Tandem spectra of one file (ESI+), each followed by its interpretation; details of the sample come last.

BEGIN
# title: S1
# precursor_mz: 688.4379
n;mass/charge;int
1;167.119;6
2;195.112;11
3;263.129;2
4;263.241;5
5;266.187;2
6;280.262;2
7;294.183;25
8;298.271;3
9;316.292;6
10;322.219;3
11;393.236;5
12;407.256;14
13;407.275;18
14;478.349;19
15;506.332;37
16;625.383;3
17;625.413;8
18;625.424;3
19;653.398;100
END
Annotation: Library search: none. No confident formula. Losses from the precursor: H2O + NH3 to 653.398. Low-mass fragments fit 167.119 C9H15N2O+. Elutes at 369 s.

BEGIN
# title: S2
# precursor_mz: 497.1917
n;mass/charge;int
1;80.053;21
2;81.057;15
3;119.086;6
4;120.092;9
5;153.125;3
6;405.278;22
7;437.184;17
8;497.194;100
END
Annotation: The ion is C29H30NaO6+. This ion alone may not settle the call. Elutes at 364 s.

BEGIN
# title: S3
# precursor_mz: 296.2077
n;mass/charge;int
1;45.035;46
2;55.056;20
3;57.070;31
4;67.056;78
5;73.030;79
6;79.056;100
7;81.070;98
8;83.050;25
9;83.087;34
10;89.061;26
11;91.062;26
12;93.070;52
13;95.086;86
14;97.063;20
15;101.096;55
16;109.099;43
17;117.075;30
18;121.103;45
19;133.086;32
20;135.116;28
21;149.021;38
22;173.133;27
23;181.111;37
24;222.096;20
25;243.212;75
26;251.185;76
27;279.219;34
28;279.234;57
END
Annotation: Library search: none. No confident formula. Losses from the precursor: CH3NO to 251.185. Low-mass fragments fit 173.133 C13H17+, 121.103 C9H13+, 95.086 C7H11+, 89.061 C4H9O2+, 83.087 C6H11+, 83.050 C5H7O+, 57.070 C4H9+, 55.056 C4H7+. Commonly read as 89.061 (polyethylene glycol unit), though other structures fit. Elutes at 367 s.

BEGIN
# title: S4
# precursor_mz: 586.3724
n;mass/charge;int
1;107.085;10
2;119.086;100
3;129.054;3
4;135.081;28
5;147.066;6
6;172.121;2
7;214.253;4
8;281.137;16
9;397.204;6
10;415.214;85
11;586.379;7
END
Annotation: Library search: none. Ranked ion formulas (unconfirmed): C34H52NO7+ (score 0.47, explains 87%). Low-mass fragments fit 119.086 C9H11+. Elutes at 364 s.

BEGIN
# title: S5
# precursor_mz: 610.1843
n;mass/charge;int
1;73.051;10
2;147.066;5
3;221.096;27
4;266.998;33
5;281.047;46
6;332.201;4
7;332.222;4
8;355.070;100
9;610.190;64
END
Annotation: Likely siloxane background ion. A better scan would help confirm this. Elutes at 372 s.

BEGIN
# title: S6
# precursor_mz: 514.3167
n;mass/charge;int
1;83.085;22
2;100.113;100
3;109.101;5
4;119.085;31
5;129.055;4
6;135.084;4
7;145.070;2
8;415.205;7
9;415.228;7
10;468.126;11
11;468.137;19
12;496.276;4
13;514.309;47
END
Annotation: Tentative composition C30H44NO6+. Elutes at 364 s.
Peak formulas, by exact mass: 83.085 C6H11+; 100.113 C6H14N+; 109.101 C8H13+; 119.085 C9H11+; 415.228 C28H31O3+

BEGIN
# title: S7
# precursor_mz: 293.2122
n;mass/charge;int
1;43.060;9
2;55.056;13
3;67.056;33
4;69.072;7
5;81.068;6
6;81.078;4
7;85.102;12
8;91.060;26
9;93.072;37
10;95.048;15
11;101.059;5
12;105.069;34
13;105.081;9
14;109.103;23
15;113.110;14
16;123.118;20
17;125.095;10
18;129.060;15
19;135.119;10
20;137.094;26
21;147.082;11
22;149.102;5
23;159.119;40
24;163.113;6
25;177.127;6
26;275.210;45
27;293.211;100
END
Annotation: Tentative composition C18H29O3+. Much of the strong signal is not assigned to this ion. Elutes at 368 s.

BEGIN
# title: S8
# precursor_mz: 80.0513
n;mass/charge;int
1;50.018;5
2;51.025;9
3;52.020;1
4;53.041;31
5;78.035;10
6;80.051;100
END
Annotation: The ion is C5H6N+. Elutes at 370 s.

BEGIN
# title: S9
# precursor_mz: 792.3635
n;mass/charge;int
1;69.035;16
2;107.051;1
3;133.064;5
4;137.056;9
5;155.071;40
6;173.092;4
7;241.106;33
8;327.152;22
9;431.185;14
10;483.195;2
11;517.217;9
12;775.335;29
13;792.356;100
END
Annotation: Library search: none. No confident formula. Losses from the precursor: NH3 to 775.335. Low-mass fragments fit 69.035 C4H5O+. Elutes at 367 s.

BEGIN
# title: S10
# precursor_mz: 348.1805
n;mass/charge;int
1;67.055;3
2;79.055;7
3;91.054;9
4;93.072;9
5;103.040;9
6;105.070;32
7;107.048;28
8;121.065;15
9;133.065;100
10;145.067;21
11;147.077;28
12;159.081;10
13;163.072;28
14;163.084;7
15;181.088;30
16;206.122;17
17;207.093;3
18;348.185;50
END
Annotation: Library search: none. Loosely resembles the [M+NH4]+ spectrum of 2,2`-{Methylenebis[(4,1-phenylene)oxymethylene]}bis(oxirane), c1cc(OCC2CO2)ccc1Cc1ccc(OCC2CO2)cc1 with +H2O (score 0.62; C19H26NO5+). No confident formula. Low-mass fragments fit 105.070 C8H9+, 79.055 C6H7+. Elutes at 364 s.

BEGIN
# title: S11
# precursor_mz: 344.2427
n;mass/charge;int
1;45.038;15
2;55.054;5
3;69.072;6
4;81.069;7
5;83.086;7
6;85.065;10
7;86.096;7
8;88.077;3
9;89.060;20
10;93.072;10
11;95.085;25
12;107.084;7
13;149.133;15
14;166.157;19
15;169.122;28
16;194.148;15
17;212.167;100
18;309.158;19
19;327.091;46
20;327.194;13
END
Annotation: Tentative composition C18H34NO5+. Elutes at 367 s.
Peak formulas, by exact mass: 55.054 C4H7+; 81.069 C6H9+; 83.086 C6H11+; 85.065 C5H9O+; 86.096 C5H12N+; 95.085 C7H11+; 149.133 C11H17+; 169.122 C10H17O2+; 212.167 C12H22NO2+

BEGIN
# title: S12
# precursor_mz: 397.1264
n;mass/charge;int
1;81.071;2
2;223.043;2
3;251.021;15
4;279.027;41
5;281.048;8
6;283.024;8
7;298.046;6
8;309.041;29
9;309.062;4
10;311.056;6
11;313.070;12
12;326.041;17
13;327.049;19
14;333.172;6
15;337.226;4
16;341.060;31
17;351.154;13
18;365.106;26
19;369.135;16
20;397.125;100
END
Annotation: Likely formula C22H20O7 ([M+H]+, ion C22H21O7+). Elutes at 372 s.
Peak formulas, by exact mass: 81.071 C6H9+; 309.041 C17H9O6+; 311.056 C17H11O6+; 313.070 C17H13O6+; 327.049 C17H11O7+; 365.106 C21H17O6+; 369.135 C21H21O6+; 397.125 C22H21O7+ precursor

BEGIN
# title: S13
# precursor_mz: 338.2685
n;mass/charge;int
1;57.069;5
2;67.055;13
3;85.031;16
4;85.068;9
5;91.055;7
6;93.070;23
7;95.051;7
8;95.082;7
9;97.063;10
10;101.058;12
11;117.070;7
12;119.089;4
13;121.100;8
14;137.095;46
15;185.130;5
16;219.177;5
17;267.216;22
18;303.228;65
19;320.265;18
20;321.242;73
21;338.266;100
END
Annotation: The ion is C20H36NO3+. Elutes at 369 s.

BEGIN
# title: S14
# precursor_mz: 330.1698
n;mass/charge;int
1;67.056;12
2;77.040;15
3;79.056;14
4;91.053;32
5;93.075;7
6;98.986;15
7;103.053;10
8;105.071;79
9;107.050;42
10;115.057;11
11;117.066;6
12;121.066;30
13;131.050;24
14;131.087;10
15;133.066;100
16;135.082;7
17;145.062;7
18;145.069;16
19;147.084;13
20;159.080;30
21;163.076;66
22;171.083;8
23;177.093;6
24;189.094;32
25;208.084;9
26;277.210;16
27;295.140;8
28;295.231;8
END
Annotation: Tentatively c1cc(OCC2CO2)ccc1Cc1ccc(OCC2CO2)cc1 or a related isomer (C19H20O4, [M+NH4]+). Class: Benzene and substituted derivatives. Elutes at 372 s.
Peak formulas, by exact mass: 77.040 C6H5+; 91.053 C7H7+; 103.053 C8H7+; 105.071 C8H9+; 107.050 C7H7O+; 121.066 C8H9O+; 131.050 C9H7O+; 131.087 C10H11+; 133.066 C9H9O+; 159.080 C11H11O+; 163.076 C10H11O2+; 177.093 C11H13O2+
Structure candidates for C19H20O4 [M+NH4]+, most likely first: c1cc(OCC2CO2)ccc1Cc1ccc(OCC2CO2)cc1: 0.30; c1ccc(OCC2CO2)c(Cc2ccccc2OCC2CO2)c1: 0.12; c1ccc(OCC2CO2)c(Cc2ccc(OCC3CO3)cc2)c1: 0.07; none of these: 0.51

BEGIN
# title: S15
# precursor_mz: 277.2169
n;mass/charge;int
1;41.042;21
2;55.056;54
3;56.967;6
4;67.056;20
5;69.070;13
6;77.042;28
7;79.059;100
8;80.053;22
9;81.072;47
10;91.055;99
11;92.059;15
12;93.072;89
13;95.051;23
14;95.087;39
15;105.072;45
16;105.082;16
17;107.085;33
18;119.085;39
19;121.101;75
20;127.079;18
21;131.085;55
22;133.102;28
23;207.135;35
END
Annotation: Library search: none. No confident formula. Low-mass fragments fit 133.102 C10H13+, 91.055 C7H7+, 69.070 C5H9+, 67.056 C5H7+, 55.056 C4H7+. Commonly read as 91.055 (benzyl or tropylium), though other structures fit. Elutes at 374 s.

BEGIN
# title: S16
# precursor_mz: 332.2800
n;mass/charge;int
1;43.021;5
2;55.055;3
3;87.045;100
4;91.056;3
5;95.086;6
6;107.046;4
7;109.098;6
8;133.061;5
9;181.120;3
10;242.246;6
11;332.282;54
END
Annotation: Tentative composition C18H38NO4+. The call may need more than this one scan. Elutes at 364 s.
Peak formulas, by exact mass: 87.045 C4H7O2+; 95.086 C7H11+; 242.246 C15H32NO+; 332.282 C18H38NO4+ precursor

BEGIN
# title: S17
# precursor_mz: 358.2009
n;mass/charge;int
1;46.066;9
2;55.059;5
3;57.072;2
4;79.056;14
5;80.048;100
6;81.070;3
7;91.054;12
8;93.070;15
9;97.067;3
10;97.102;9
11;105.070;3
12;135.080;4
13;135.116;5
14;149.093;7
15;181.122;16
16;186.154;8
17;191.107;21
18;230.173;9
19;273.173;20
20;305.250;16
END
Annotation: Tentative composition C21H28NO4+. A better scan would help confirm this. Elutes at 370 s.
Peak formulas, by exact mass: 46.066 C2H8N+; 80.048 C5H6N+; 91.054 C7H7+; 93.070 C7H9+; 97.102 C7H13+; 135.116 C10H15+; 181.122 C11H17O2+; 191.107 C12H15O2+

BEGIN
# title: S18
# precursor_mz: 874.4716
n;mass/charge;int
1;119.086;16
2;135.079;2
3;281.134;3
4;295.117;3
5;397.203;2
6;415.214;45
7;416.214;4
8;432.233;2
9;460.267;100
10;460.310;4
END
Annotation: Likely formula C25H32O6 ([2M+NH4]+, ion C50H68NO12+). This ion alone may not settle the call. Elutes at 363 s.
Peak formulas, by exact mass: 119.086 C9H11+; 416.214 C16H34NO11+

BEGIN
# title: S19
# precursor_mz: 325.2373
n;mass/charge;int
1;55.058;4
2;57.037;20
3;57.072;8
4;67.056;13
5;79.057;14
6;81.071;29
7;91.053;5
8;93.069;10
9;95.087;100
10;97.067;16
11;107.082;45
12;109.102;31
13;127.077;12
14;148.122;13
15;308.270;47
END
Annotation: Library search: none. No confident formula. Low-mass fragments fit 109.102 C8H13+, 95.087 C7H11+, 81.071 C6H9+, 67.056 C5H7+. Elutes at 372 s.

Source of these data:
Acquired on: TripleTOF 5600
Method: positive mode, TripleTOF 5600
Run type: pooled QC
Data set: Nitrogen deposition soil samples
